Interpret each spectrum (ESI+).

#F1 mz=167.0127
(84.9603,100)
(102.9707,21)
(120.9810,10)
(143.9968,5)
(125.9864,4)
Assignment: Likely inorganic or metal-containing ion. Confidence 0.80. Eluted at 62 s.

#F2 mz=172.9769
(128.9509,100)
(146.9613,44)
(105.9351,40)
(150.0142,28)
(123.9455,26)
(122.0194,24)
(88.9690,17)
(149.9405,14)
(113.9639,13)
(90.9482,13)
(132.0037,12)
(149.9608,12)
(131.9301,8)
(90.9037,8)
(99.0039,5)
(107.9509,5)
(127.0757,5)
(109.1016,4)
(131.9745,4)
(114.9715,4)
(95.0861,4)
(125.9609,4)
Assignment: Likely inorganic or metal-containing ion. Confidence 0.80. Eluted at 51 s.

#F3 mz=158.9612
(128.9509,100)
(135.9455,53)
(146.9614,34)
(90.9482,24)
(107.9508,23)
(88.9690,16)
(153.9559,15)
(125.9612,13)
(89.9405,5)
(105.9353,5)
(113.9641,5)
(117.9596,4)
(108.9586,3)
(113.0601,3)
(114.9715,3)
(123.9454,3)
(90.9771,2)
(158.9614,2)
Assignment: Likely inorganic or metal-containing ion. Confidence 0.80. Eluted at 31 s.

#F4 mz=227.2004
(90.9772,100)
(95.0860,74) [C7H11+]
(109.1015,71) [C8H13+]
(151.1481,64) [C11H19+]
(191.1794,48) [C14H23+]
(121.1013,47) [C9H13+]
(135.1170,40)
(149.1325,38) [C11H17+]
(123.1170,29) [C9H15+]
(107.0859,29) [C8H11+]
(83.0861,19) [C6H11+]
(81.0705,18) [C6H9+]
(93.0704,11) [C7H9+]
(85.0653,11) [C5H9O+]
(158.9638,9)
(97.1018,8) [C7H13+]
(99.0810,7) [C6H11O+]
(227.2003,7) [C14H27O2+ (precursor)]
(127.1118,7) [C8H15O+]
(111.1172,6) [C8H15+]
(125.0965,6) [C8H13O+]
(139.1115,5) [C9H15O+]
Assignment: C14H27O2+; most likely C14H26O2 as [M+H]+. No structure assigned. Confidence 0.97. Eluted at 581 s.

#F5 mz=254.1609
(195.1128,100) [C10H15N2O2+]
(254.1613,82) [C11H20N5O2+ (precursor)]
(194.1289,13) [C10H16N3O+]
(167.1181,8) [C9H15N2O+]
(198.0809,7)
(237.1339,5)
(212.9461,3)
(125.0712,3)
(84.9600,2)
(98.0606,2)
Assignment: [M+H]+ of C11H19N5O2; a weak lead is Verpacamide A, NC(N)=NCCCC1NC(=O)C2CCCN2C1=O or something close to it. Likely class: Carboxylic acids and derivatives. Confidence 0.60. Eluted at 64 s.
Possible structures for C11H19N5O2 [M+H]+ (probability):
  Verpacamide A, NC(N)=NCCCC1NC(=O)C2CCCN2C1=O (0.60)
  something else (0.40)

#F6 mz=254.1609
(254.1613,100) [C11H20N5O2+ (precursor)]
(195.1129,92) [C10H15N2O2+]
(194.1289,17) [C10H16N3O+]
(167.1181,8) [C9H15N2O+]
(198.0807,7)
(237.1353,6) [C11H17N4O2+]
(125.0710,3)
(230.9565,2)
(98.0604,2)
Assignment: [M+H]+ of C11H19N5O2; a weak lead is Verpacamide A, NC(N)=NCCCC1NC(=O)C2CCCN2C1=O or something close to it. Likely class: Carboxylic acids and derivatives. Confidence 0.60. Eluted at 40 s.
Possible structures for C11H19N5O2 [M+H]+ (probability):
  Verpacamide A, NC(N)=NCCCC1NC(=O)C2CCCN2C1=O (0.60)
  something else (0.40)

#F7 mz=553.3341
(244.1291,100) [C10H18N3O4+]
(147.0763,32) [C5H11N2O3+]
(553.3337,18) [C26H45N6O7+ (precursor)]
(211.1439,18) [C11H19N2O2+]
(183.1492,14) [C10H19N2O+]
(130.0499,8) [C5H8NO3+]
(227.1021,7)
(343.1967,5)
(169.1337,5) [C9H17N2O+]
(86.0969,4)
(310.2124,3)
(197.1288,3)
(98.0606,2)
Assignment: [M+H]+ of C26H44N6O7; a weak lead is CC(C)CC(N)C(=O)N1CCCC1C(=O)NC(C(=O)N1CCCC1C(=O)NC(CCC(N)=O)C(=O)O)C(C)C or something close to it. Confidence 0.53. Eluted at 216 s.
Possible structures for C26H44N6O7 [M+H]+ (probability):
  CC(C)CC(N)C(=O)N1CCCC1C(=O)NC(C(=O)N1CCCC1C(=O)NC(CCC(N)=O)C(=O)O)C(C)C (0.53)
  CCC(C)C(N)C(=O)N1CCCC1C(=O)NC(C(=O)N1CCCC1C(=O)NC(CCC(N)=O)C(=O)O)C(C)C (in silico) (0.07)
  something else (0.40)

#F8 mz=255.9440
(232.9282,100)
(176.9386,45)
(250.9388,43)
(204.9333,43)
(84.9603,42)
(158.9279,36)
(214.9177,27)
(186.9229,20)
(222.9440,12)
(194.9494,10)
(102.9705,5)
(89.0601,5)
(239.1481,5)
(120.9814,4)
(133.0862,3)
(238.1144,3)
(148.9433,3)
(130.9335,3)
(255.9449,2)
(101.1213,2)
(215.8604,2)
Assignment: Likely inorganic or metal-containing ion. Confidence 0.80. Eluted at 42 s.

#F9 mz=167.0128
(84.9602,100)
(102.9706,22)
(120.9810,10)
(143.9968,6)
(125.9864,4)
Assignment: Likely inorganic or metal-containing ion. Confidence 0.80. Eluted at 376 s.

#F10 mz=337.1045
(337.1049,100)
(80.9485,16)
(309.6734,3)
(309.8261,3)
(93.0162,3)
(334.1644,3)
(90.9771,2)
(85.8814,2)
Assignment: Composition C18H18NaO5+; not identified further. This scan alone may not settle the call. Eluted at 595 s.

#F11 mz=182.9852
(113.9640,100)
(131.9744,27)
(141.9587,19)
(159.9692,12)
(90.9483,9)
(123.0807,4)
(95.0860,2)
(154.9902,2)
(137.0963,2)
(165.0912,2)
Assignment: Likely inorganic or metal-containing ion. Confidence 0.80. Eluted at 40 s.

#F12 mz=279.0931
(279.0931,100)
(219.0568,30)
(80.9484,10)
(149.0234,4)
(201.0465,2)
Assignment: Best ion formula, uncertain: C18H16OP+. Eluted at 502 s.

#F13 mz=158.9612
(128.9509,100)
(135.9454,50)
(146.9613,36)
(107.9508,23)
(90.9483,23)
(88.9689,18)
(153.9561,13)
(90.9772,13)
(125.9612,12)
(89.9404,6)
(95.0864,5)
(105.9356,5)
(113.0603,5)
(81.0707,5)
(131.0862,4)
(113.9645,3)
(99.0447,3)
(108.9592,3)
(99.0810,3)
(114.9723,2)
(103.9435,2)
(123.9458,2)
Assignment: Likely inorganic or metal-containing ion. Confidence 0.80. Eluted at 83 s.

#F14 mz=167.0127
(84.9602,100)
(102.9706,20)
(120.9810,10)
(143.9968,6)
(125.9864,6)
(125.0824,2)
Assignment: Likely inorganic or metal-containing ion. Confidence 0.80. Eluted at 608 s.

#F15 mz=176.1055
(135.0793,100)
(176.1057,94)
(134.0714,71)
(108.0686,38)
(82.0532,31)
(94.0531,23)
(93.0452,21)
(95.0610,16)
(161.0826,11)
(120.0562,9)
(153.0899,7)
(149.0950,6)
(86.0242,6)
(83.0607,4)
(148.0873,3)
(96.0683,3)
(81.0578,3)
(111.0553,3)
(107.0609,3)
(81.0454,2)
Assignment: Small ions: 134.0714 C7H8N3+, 86.0242 C3H4NO2+. Formula: undetermined. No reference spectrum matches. Eluted at 29 s.

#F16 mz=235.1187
(235.1185,100) [C11H15N4O2+ (precursor)]
(110.0716,20) [C5H8N3+ histidine immonium]
(162.1022,9) [C9H12N3+]
(179.1065,8)
(207.1243,4) [C10H15N4O+]
(189.0911,3) [C10H11N3O+•]
(166.0608,3) [C7H8N3O2+]
(147.1168,3)
(217.0864,3) [C11H11N3O2+•]
(217.1240,3)
(217.1055,3)
(119.0853,2) [C9H11+]
(189.1267,2)
(105.0701,2) [C8H9+]
(147.0802,2)
(171.1151,2)
(175.1112,2)
(133.1010,2)
(81.0703,2) [C6H9+]
(217.1591,2)
(138.0665,2) [C6H8N3O+]
(84.9602,2)
Assignment: Likely Cyclo(his-pro), O=C1C(Cc2cnc[nH]2)N=C(O)C2CCCN12 (C11H14N4O2, [M+H]+). Likely class: Carboxylic acids and derivatives. Confidence 0.78. Eluted at 51 s.
Possible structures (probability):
  Cyclo(his-pro), O=C1C(Cc2cnc[nH]2)N=C(O)C2CCCN12 as [M+H]+ (0.78)
  Histidylproline, NC(Cc1c[nH]cn1)C(=O)N1CCCC1C(=O)O as [M+H-H2O]+ (0.04)
  Pro-His, O=C(O)C(Cc1cnc[nH]1)NC(=O)C1CCCN1 as [M+H-H2O]+ (0.03)
  something else (0.15)

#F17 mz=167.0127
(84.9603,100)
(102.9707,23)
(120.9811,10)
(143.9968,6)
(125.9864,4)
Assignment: Likely inorganic or metal-containing ion. Confidence 0.80. Eluted at 142 s.

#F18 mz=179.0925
(137.0823,100) [C6H9N4+]
(179.0930,25) [C8H11N4O+ (precursor)]
(95.0609,23) [C5H7N2+]
(133.1013,10)
(105.0706,6)
(107.0860,5)
(120.0558,4) [C6H6N3+]
(137.0598,4)
(119.0859,4)
(133.0650,3)
(161.0831,3)
(81.0706,3)
(161.0951,3)
(151.0753,3)
(95.0861,3)
(93.0704,3)
(91.0549,3)
(109.0653,3)
(110.0722,2)
(121.0651,2)
(132.9589,2)
Assignment: Best ion formula, uncertain: C8H11N4O+. Confidence 0.82. Eluted at 29 s.
Possible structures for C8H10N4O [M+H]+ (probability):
  1-(2-amino-5,7-dihydropyrrolo[3,4-d]pyrimidin-6-yl)ethanone, CC(=O)N1Cc2cnc(N)nc2C1 (0.10)
  something else (0.90)

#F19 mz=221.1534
(165.0910,100) [C10H13O2+]
(137.0597,34) [C8H9O2+]
(137.0960,26) [C9H13O+]
(221.1533,25) [C14H21O2+ (precursor)]
(151.0752,20) [C9H11O2+]
(119.0857,20) [C9H11+]
(147.0805,20) [C10H11O+]
(161.0960,17) [C11H13O+]
(90.9771,10)
(165.0546,8)
(179.1065,8) [C11H15O2+]
(175.1487,5) [C13H19+]
(133.1015,5) [C10H13+]
(203.1442,4)
(105.0706,4)
(175.1125,4)
(91.0551,3)
(123.0805,3)
(203.1073,3)
(109.1018,2)
(179.1424,2)
(129.0701,2)
Assignment: [M+H]+ of C14H20O2; best candidate, uncertain: 2,6-Di-tert-butyl-1,4-benzoquinone, CC(C)(C)C1=CC(=O)C=C(C(C)(C)C)C1=O. Confidence 0.63. Eluted at 610 s.
Possible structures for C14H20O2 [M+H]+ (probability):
  2,6-Di-tert-butyl-1,4-benzoquinone, CC(C)(C)C1=CC(=O)C=C(C(C)(C)C)C1=O (0.63)
  CC(C)(C)C1=CC(=O)C(C(C)(C)C)=CC1=O (0.07)
  2,2,5,7,8-Pentamethyl-6-chromanol, Cc1c(C)c2c(c(C)c1O)CCC(C)(C)O2 (0.06)
  2,6-di(butan-2-yl)cyclohexa-2,5-diene-1,4-dione, CCC(C)C1=CC(=O)C=C(C(C)CC)C1=O (0.04)
  something else (0.20)

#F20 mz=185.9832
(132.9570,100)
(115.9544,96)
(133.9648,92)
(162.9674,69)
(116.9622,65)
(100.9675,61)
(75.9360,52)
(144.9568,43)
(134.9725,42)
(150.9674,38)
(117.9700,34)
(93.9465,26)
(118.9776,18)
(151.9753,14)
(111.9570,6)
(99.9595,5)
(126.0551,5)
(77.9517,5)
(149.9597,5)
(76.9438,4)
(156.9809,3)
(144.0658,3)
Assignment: Likely inorganic or metal-containing ion. Confidence 0.80. Eluted at 33 s.

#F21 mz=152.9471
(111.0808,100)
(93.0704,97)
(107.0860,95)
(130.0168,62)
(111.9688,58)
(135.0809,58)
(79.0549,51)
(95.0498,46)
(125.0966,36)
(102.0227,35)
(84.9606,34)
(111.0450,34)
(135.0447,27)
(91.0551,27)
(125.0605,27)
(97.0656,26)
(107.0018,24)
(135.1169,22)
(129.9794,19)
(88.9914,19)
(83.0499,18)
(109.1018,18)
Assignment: Formula: undetermined. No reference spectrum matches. Eluted at 43 s.

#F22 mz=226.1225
(91.0547,100) [C7H7+]
(162.0072,20)
(84.9603,16)
(226.1230,14) [C15H16NO+ (precursor)]
(143.9967,13)
(181.1009,11) [C14H13+]
(148.0755,7) [C9H10NO+]
(102.9706,3)
(185.0237,2)
Assignment: Best ion formula, uncertain: C15H16NO+. Confidence 0.82. Eluted at 539 s.

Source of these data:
Acquired on: Q Exactive
Sample: run type: blank
Title: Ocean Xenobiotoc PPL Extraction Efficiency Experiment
